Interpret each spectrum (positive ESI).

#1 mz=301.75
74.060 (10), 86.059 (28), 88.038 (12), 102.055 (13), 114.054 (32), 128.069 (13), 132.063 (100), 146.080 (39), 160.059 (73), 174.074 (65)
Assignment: By mass alone: 74.060 C3H8NO+. Formula: undetermined. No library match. tR 5.6 min.

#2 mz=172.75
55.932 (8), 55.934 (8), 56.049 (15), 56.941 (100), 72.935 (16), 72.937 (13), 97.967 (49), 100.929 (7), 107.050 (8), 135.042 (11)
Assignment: Likely inorganic or metal-containing ion. This scan alone may not settle the call. Confidence 0.78. tR 5.6 min.

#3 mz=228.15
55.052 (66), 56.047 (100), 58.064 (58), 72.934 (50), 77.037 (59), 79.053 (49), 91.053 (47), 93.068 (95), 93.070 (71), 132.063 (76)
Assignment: By mass alone: 93.070 C7H9+. Formula: undetermined. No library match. tR 5.6 min.

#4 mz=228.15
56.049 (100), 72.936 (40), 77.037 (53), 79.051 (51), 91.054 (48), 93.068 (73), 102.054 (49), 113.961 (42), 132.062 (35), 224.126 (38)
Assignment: By mass alone: 91.054 C7H7+. Commonly read as 91.054 (benzyl or tropylium), though other structures fit. Formula: undetermined. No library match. tR 5.6 min.

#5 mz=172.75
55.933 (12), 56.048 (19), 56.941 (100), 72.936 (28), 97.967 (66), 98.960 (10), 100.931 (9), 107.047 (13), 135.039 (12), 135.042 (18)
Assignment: Likely inorganic or metal-containing ion. Confidence 0.80. tR 5.6 min.

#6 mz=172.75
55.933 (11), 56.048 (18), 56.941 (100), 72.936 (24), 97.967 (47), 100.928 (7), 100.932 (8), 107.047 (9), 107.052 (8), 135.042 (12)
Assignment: Likely inorganic or metal-containing ion. Confidence 0.80. tR 5.6 min.

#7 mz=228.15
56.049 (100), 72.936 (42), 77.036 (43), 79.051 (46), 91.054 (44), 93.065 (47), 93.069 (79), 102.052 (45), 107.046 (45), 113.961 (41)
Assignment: By mass alone: 91.054 C7H7+. Commonly read as 91.054 (benzyl or tropylium), though other structures fit. Formula: undetermined. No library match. tR 5.6 min.

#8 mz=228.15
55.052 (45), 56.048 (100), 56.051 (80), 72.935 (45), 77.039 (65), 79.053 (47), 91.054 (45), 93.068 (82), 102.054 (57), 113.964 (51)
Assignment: By mass alone: 91.054 C7H7+, 77.039 C6H5+. Commonly read as 91.054 (benzyl or tropylium), though other structures fit. Formula: undetermined. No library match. tR 5.6 min.

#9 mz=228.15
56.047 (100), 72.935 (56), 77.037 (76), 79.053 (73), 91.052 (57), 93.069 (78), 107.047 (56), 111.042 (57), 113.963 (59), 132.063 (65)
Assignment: Formula: undetermined. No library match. tR 5.6 min.

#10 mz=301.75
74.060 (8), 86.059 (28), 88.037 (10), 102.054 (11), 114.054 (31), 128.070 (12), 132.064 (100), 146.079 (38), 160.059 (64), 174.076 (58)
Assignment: By mass alone: 74.060 C3H8NO+. Formula: undetermined. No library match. tR 5.6 min.

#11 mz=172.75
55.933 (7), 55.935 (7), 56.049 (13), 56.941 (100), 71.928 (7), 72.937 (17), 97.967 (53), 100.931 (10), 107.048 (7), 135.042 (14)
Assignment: Likely inorganic or metal-containing ion. Confidence 0.80. tR 5.6 min.

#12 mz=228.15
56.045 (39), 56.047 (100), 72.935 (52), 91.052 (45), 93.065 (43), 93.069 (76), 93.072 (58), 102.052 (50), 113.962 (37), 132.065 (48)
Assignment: Formula: undetermined. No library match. tR 5.6 min.

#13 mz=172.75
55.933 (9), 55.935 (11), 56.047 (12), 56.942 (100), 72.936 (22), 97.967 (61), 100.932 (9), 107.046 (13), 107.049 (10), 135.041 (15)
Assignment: Likely inorganic or metal-containing ion. Confidence 0.80. tR 5.6 min.

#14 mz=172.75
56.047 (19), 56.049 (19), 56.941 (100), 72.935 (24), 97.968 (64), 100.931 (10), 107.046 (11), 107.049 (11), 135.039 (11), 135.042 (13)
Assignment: Likely inorganic or metal-containing ion. Confidence 0.80. tR 5.6 min.

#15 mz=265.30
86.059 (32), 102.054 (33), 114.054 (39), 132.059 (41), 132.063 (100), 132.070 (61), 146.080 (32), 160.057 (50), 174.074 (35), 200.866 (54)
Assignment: Formula: undetermined. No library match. tR 5.6 min.

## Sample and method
Study organism: Water
Preparation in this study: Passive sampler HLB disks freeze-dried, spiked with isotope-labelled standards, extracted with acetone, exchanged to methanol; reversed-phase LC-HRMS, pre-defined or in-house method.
Sample: material: river water passive sampler extract; method: in-house method, reversed-phase LC-HRMS
Keywords: Network
MassIVE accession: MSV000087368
